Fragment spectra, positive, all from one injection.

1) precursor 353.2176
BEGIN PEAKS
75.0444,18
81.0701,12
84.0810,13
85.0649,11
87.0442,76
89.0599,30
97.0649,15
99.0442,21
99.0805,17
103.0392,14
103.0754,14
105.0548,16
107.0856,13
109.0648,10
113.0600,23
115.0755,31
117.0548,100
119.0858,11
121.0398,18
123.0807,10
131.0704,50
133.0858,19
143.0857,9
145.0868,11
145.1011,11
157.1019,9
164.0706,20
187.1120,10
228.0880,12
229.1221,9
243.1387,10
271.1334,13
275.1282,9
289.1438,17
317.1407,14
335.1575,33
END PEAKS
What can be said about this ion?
By mass alone: 145.1011 C11H13+, 143.0857 C11H11+, 131.0704 C6H11O3+, 123.0807 C8H11O+, 119.0858 C9H11+, 117.0548 C5H9O3+, 115.0755 C6H11O2+, 113.0600 C6H9O2+, 109.0648 C7H9O+, 107.0856 C8H11+, 105.0548 C4H9O3+, 103.0754 C5H11O2+, 103.0392 C4H7O3+, 99.0805 C6H11O+, 99.0442 C5H7O2+, 97.0649 C6H9O+, 89.0599 C4H9O2+, 87.0442 C4H7O2+, 85.0649 C5H9O+, 84.0810 C5H10N+, 81.0701 C6H9+, 75.0444 C3H7O2+. Possible markers: 89.0599 (polyethylene glycol unit). tR 5.1 min.

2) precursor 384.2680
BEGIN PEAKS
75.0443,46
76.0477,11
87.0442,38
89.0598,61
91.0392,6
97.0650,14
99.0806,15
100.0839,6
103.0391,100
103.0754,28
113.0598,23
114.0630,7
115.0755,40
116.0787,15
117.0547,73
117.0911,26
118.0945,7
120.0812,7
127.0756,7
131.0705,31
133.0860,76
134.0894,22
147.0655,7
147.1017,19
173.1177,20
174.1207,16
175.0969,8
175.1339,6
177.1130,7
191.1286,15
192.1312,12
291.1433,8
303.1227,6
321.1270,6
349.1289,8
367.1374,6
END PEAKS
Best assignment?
Tentative composition C18H39O8+. What was isolated is the M+1 isotope of that ion. Confidence 0.73. tR 5.2 min.

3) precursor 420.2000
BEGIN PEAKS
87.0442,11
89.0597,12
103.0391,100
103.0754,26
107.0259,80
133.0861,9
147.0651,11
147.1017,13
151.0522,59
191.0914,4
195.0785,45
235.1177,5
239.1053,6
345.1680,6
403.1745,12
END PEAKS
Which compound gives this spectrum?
Losses from the precursor: NH3 to 403.1745. By mass alone: 147.1017 C7H15O3+, 147.0651 C6H11O4+, 103.0754 C5H11O2+, 103.0391 C4H7O3+, 89.0597 C4H9O2+, 87.0442 C4H7O2+. tR 5.2 min.

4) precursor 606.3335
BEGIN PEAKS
87.0441,7 = C4H7O2+
89.0597,8 = C4H9O2+
103.0390,60 = C4H7O3+
103.0752,4 = C5H11O2+
117.0546,100 = C5H9O3+
133.0859,6
147.0652,6 = C6H11O4+
161.0809,10 = C7H13O4+
END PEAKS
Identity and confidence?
[M+NH4]+ of C25H48O15, probably COC(=O)COCCOCCOCCOCCOCCOCCOCCOCCOCCOCCOCC(=O)O. Confidence 0.71. tR 5.2 min.
Ranked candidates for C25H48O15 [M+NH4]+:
- COC(=O)COCCOCCOCCOCCOCCOCCOCCOCCOCCOCCOCC(=O)O (0.71)
- not listed (0.29)

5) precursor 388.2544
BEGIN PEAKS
83.0494,4 = C5H7O+
85.0286,5 = C4H5O2+
87.0442,28 = C4H7O2+
89.0598,15 = C4H9O2+
99.0442,29 = C5H7O2+
101.0599,10 = C5H9O2+
103.0391,100 = C4H7O3+
111.0441,5 = C6H7O2+
113.0598,5 = C6H9O2+
131.0705,9 = C6H11O3+
133.0860,5
143.0705,56 = C7H11O3+
149.0238,10 = C8H5O3+
149.0964,5 = C10H13O+
180.1020,10 = C10H14NO2+
181.1055,10
187.0966,7 = C9H15O4+
201.0550,7
202.0584,7
219.1222,11
260.1494,6
275.1497,27 = C13H23O6+
335.1498,5
388.2585,7 = C16H38NO9+ (precursor)
END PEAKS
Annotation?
Tentative composition C16H38NO9+. Confidence 0.58. tR 5.2 min.

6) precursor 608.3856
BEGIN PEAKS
87.0442,100 = C4H7O2+
89.0598,40 = C4H9O2+
95.0492,6 = C6H7O+
103.0390,6 = C4H7O3+
113.0598,30 = C6H9O2+
117.0547,10 = C5H9O3+
117.0910,5 = C6H13O2+
131.0703,13 = C6H11O3+
133.0860,23
157.0861,5 = C8H13O3+
175.0967,5 = C8H15O4+
177.1123,6 = C8H17O4+
END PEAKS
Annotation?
[M+NH4]+ of C26H54O14, probably HO-PEG13-OH, OCCOCCOCCOCCOCCOCCOCCOCCOCCOCCOCCOCCOCCO. Class: Organooxygen compounds. Confidence 0.79. tR 5.2 min.
Ranked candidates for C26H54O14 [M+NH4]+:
- HO-PEG13-OH, OCCOCCOCCOCCOCCOCCOCCOCCOCCOCCOCCOCCOCCO (0.79)
- not listed (0.21)

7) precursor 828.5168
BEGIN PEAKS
87.0442,22 = C4H7O2+
89.0598,100 = C4H9O2+
131.0703,6 = C6H11O3+
133.0860,61
177.1123,16 = C8H17O4+
END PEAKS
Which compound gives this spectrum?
[M+NH4]+ of C36H74O19, probably OCCOCCOCCOCCOCCOCCOCCOCCOCCOCCOCCOCCOCCOCCOCCOCCOCCOCCO. Class: Organooxygen compounds. Confidence 0.70. tR 5.2 min.
Ranked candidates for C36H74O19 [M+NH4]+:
- OCCOCCOCCOCCOCCOCCOCCOCCOCCOCCOCCOCCOCCOCCOCCOCCOCCOCCO (0.70)
- not listed (0.30)

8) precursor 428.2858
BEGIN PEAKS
85.0650,23 = C5H9O+
87.0442,50 = C4H7O2+
89.0598,100 = C4H9O2+
103.0391,4 = C4H7O3+
117.0547,13 = C5H9O3+
117.0911,9 = C6H13O2+
129.0911,34 = C7H13O2+
131.0704,5 = C6H11O3+
133.0860,70
173.1175,18 = C9H17O3+
177.1123,18 = C8H17O4+
411.2597,12 = C19H39O9+ (loss of NH3)
END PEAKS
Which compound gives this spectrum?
[M+NH4]+ of C19H38O9; a weak lead is C=CCOCCOCCOCCOCCOCCOCCOCCOCCO or something close to it. Confidence 0.51. tR 5.2 min.
Ranked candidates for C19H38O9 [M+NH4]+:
- C=CCOCCOCCOCCOCCOCCOCCOCCOCCO (0.49)
- C=C(C)OCCOCCOCCOCCOCCOCCOCCOCCO (0.05)
- not listed (0.46)

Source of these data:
Source given for the study: environmental samples
MS platform: Q Exactive
Material: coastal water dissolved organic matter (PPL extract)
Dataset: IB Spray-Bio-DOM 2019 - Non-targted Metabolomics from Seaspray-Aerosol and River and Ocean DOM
